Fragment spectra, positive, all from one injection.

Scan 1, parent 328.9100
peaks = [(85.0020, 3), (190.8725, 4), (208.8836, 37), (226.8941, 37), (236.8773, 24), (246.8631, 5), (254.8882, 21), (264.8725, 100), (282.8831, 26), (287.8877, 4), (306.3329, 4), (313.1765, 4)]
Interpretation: Likely inorganic or metal-containing ion. Eluted at 380 s.

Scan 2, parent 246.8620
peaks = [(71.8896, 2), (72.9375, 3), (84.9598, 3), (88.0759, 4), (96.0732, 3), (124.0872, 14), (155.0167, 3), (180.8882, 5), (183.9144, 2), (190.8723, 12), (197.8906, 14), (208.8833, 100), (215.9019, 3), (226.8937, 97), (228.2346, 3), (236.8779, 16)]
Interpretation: Likely inorganic or metal-containing ion. Eluted at 337 s.

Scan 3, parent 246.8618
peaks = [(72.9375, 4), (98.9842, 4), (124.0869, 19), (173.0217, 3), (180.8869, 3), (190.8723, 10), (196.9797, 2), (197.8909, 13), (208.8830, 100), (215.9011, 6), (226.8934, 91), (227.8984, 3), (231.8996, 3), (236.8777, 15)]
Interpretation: Likely inorganic or metal-containing ion. Eluted at 370 s.

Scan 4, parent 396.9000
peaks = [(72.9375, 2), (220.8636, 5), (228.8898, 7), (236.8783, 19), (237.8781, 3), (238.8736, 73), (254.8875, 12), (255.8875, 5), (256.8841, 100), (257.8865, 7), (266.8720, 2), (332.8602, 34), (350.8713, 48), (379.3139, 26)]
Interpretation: Likely inorganic or metal-containing ion. Eluted at 711 s.

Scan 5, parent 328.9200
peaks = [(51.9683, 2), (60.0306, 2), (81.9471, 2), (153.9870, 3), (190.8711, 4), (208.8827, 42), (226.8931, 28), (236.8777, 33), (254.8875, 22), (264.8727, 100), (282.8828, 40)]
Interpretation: Likely inorganic or metal-containing ion. Eluted at 349 s.

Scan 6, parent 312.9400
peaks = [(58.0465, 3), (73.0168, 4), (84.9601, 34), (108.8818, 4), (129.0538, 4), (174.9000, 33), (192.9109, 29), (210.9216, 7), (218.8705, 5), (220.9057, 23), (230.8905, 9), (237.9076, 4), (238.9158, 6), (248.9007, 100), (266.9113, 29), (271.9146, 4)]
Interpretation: Likely inorganic or metal-containing ion. Eluted at 339 s.

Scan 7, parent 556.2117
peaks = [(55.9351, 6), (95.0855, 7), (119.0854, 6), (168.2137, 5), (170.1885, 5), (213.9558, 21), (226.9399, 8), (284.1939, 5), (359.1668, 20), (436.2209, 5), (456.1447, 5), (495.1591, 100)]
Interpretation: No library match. Formula: undetermined. Eluted at 361 s.

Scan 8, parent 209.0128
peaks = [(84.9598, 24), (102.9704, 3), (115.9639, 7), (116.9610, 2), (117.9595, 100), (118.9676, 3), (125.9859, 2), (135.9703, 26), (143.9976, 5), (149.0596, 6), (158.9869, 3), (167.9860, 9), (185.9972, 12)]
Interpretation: Likely inorganic or metal-containing ion. Eluted at 426 s.

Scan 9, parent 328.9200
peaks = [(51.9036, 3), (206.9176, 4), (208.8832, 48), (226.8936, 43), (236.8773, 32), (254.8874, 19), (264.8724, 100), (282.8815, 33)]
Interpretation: Likely inorganic or metal-containing ion. Eluted at 410 s.

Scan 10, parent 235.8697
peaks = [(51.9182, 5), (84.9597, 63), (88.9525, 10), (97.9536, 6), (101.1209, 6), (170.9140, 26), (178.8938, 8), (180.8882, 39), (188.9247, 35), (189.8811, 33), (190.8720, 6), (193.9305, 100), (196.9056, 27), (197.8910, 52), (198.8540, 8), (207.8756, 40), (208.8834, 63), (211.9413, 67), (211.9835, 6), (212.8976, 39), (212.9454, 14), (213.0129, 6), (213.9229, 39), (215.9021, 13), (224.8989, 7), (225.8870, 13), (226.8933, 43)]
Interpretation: Likely inorganic or metal-containing ion. Eluted at 719 s.

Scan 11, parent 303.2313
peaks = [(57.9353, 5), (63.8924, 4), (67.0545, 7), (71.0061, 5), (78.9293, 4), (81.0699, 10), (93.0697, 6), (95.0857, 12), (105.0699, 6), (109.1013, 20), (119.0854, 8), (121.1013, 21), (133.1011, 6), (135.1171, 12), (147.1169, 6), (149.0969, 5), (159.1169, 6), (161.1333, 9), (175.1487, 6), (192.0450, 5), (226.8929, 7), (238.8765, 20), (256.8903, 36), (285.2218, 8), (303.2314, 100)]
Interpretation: Ion formula C20H31O2+; adduct and structure open. Class: Prenol lipids. Eluted at 447 s.
Peak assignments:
m/z 67.0545 C5H7+
m/z 81.0699 C6H9+
m/z 93.0697 C7H9+
m/z 95.0857 C7H11+
m/z 105.0699 C8H9+ loss of C12H22O2
m/z 109.1013 C8H13+ loss of C12H18O2
m/z 119.0854 C9H11+ loss of C11H20O2
m/z 121.1013 C9H13+ loss of C11H18O2
m/z 133.1011 C10H13+ loss of C10H18O2
m/z 135.1171 C10H15+ loss of C10H16O2
m/z 147.1169 C11H15+ loss of C9H16O2
m/z 149.0969 C10H13O+ loss of C10H18O
m/z 159.1169 C12H15+ loss of C8H16O2
m/z 161.1333 C12H17+ loss of C8H14O2
m/z 175.1487 C13H19+ loss of C7H12O2
m/z 285.2218 C20H29O+ loss of H2O
m/z 303.2314 precursor

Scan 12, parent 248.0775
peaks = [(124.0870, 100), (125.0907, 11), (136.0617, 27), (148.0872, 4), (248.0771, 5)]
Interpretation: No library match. Formula: undetermined. Eluted at 706 s.

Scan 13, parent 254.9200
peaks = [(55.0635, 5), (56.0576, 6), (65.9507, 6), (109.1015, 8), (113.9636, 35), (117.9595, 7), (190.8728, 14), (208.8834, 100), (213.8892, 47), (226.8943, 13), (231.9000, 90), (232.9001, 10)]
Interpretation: Likely inorganic or metal-containing ion. Eluted at 449 s.

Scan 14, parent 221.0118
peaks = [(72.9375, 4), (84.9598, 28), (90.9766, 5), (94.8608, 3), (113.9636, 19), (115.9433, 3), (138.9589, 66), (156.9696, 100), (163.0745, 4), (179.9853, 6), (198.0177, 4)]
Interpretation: Likely inorganic or metal-containing ion. Eluted at 326 s.

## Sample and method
Organism or sample type: Mus musculus
Acquired on: Q Exactive
Preparation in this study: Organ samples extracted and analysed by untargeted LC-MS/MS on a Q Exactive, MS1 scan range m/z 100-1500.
This injection: sex: female
Dataset: ABX 3D Mouse Plates 22-28
